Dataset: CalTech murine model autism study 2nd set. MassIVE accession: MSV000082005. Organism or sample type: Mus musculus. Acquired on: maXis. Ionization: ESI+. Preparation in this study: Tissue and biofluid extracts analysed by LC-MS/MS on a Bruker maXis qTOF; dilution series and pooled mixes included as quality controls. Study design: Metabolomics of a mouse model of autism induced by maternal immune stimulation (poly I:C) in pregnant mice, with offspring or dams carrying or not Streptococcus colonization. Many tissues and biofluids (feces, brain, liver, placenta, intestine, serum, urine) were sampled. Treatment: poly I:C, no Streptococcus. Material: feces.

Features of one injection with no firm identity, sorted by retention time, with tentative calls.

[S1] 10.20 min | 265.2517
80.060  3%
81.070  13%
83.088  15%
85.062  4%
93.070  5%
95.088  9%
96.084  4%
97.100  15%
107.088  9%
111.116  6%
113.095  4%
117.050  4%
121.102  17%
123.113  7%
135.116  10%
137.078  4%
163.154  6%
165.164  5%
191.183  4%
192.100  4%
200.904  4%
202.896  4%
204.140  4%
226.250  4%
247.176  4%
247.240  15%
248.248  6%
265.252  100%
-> Ion formula C18H33O+; adduct and structure open.

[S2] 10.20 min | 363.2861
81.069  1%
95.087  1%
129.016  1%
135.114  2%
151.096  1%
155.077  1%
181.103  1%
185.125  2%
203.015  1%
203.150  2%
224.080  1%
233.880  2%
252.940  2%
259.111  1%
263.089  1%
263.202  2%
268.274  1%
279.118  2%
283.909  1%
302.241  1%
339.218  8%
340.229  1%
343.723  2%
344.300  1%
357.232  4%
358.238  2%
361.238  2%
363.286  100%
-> Best ion formula, uncertain: C21H40NaO3+. Another ion of the same compound would help confirm this.

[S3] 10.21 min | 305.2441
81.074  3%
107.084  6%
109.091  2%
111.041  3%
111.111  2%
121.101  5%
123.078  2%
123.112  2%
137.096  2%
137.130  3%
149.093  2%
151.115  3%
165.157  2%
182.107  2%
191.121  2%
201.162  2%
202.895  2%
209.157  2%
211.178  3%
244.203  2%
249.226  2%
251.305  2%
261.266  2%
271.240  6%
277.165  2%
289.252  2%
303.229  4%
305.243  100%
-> Ion formula C18H34NaO2+; adduct and structure open. Another ion of the same compound would help confirm this.

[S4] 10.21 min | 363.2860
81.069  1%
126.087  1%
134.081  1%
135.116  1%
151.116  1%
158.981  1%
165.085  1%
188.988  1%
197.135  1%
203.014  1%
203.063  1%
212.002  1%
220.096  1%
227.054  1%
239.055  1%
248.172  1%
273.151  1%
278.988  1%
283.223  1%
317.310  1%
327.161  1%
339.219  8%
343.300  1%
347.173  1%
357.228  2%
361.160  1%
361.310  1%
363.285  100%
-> Best ion formula, uncertain: C21H40NaO3+. Another ion of the same compound would help confirm this.

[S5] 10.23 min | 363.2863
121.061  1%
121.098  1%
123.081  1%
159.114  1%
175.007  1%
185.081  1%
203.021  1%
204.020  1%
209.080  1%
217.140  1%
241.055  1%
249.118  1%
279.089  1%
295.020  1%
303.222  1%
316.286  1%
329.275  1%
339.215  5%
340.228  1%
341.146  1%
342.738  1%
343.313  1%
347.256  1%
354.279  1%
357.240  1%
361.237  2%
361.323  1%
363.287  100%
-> Ion formula C21H40NaO3+; adduct and structure open. Another ion of the same compound would help confirm this.

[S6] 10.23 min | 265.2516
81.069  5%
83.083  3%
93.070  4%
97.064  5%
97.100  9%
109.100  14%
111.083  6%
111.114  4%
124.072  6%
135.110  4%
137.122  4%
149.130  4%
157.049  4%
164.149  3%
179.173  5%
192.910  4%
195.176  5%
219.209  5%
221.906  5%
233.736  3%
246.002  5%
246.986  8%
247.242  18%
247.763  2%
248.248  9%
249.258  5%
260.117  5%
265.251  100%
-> Ion formula C18H33O+; adduct and structure open.

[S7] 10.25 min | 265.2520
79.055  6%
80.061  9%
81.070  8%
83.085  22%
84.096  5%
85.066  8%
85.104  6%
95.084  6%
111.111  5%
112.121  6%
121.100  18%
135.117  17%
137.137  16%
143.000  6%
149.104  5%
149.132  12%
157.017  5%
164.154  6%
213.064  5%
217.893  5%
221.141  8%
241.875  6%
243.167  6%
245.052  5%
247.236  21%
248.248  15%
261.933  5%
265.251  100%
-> Likely formula C18H34O2 ([M+H-H2O]+, ion C18H33O+).

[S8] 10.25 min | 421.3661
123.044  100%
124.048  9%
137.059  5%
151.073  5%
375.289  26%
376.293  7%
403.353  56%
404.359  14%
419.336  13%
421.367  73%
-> Likely formula C27H48O3 ([M+H]+, ion C27H49O3+).

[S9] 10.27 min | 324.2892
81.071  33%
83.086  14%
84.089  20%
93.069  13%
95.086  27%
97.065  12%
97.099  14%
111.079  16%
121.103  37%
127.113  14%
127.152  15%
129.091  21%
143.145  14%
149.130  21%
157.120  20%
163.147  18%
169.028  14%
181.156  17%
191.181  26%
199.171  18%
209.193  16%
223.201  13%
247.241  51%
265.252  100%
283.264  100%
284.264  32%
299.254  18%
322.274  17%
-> Ion formula C20H38NO2+; adduct and structure open. This scan alone may not settle the call.

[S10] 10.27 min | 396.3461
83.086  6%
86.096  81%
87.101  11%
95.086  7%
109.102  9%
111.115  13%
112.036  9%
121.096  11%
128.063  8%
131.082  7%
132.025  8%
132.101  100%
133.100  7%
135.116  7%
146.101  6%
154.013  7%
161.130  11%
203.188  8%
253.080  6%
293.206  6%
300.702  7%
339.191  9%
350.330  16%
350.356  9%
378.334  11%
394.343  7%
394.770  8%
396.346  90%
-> Probably FA 18:1 amide of leucine, C24H45NO3, as [M+H]+. (p = 0.75).
Fragment ions: 86.096 = C5H12N+; 95.086 = C7H11+; 132.101 = C6H14NO2+; 133.100 = C10H13+; 135.116 = C10H15+; 378.334 = C24H44NO2+ (H2O lost); 396.346 = C24H46NO3+ (precursor)

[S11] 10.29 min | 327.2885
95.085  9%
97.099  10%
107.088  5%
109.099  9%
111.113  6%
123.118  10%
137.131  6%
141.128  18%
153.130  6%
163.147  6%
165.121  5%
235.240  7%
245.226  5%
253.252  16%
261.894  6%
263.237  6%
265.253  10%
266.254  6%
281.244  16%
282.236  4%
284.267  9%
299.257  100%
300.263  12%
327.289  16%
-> Best ion formula, uncertain: C20H39O3+. Another ion of the same compound would help confirm this. (p = 0.77).
Fragment ions: 95.085 = C7H11+; 137.131 = C10H17+ (C10H22O3 lost); 163.147 = C12H19+ (C8H20O3 lost); 245.226 = C18H29+ (C2H10O3 lost); 253.252 = C17H33O+ (C3H6O2 lost); 263.237 = C18H31O+ (C2H8O2 lost); 299.257 = C18H35O3+ (C2H4 lost); 327.289 = C20H39O3+ (precursor)

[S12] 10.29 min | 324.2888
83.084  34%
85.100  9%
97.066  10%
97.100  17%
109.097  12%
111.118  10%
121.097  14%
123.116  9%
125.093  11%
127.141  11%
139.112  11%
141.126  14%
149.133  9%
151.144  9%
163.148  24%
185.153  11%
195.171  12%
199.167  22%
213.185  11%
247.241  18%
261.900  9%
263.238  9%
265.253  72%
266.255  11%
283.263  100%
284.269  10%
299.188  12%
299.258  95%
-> Ion formula C20H38NO2+; adduct and structure open. This scan alone may not settle the call.

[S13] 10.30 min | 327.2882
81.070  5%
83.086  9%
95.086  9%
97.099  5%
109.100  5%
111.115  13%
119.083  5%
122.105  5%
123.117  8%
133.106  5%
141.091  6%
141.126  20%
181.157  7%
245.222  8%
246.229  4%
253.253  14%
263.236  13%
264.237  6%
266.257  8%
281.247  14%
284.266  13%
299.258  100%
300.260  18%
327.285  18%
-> Best ion formula, uncertain: C20H39O3+. Another ion of the same compound would help confirm this. (p = 0.83).
Fragment ions: 81.070 = C6H9+; 95.086 = C7H11+; 109.100 = C8H13+; 111.115 = C8H15+; 123.117 = C9H15+; 141.126 = C9H17O+ (C11H22O2 lost); 181.157 = C12H21O+ (C8H18O2 lost); 263.236 = C18H31O+ (C2H8O2 lost); 281.247 = C18H33O2+ (C2H6O lost); 299.258 = C18H35O3+ (C2H4 lost); 327.285 = C20H39O3+ (precursor)

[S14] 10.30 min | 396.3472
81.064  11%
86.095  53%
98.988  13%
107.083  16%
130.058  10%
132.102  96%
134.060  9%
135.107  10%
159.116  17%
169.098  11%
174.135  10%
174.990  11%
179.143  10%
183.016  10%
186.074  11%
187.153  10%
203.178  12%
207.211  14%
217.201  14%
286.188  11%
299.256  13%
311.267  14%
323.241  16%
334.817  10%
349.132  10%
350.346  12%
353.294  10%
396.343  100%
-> A weak lead: FA 18:1 amide of leucine, C24H45NO3, [M+H]+.

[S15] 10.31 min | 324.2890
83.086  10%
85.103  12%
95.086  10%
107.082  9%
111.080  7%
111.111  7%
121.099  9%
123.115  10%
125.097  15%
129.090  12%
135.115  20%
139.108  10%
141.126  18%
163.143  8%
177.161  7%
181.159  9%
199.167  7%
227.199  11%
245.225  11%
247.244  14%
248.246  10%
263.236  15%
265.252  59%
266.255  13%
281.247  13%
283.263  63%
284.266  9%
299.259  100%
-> Ion formula C20H38NO2+; adduct and structure open. This scan alone may not settle the call.

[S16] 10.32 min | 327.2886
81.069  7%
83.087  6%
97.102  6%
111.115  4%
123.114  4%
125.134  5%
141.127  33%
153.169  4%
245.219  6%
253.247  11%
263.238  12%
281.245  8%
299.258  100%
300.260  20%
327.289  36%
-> Best ion formula, uncertain: C20H39O3+. Another ion of the same compound would help confirm this.

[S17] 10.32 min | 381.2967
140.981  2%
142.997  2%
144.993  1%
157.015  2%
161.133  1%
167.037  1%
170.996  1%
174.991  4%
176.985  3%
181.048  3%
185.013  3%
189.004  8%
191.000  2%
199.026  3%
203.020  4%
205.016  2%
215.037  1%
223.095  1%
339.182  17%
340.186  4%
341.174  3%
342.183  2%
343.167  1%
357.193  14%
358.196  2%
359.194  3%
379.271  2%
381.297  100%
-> Ion formula C21H42NaO4+; adduct and structure open. Another ion of the same compound would help confirm this.

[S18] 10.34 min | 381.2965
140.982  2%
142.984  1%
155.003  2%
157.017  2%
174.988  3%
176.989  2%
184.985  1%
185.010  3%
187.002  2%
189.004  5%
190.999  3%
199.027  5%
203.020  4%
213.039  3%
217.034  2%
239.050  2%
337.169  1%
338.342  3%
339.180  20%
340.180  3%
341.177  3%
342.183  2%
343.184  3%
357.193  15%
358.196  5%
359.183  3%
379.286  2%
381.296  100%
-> Ion formula C21H42NaO4+; adduct and structure open. Another ion of the same compound would help confirm this.

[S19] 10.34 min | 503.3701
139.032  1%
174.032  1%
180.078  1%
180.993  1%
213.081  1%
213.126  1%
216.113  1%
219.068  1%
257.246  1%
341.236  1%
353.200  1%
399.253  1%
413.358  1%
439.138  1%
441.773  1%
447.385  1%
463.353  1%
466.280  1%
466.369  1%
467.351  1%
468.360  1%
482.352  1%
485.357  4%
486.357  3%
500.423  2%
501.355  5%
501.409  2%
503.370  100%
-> Best ion formula, uncertain: C31H51O5+. This scan alone may not settle the call.
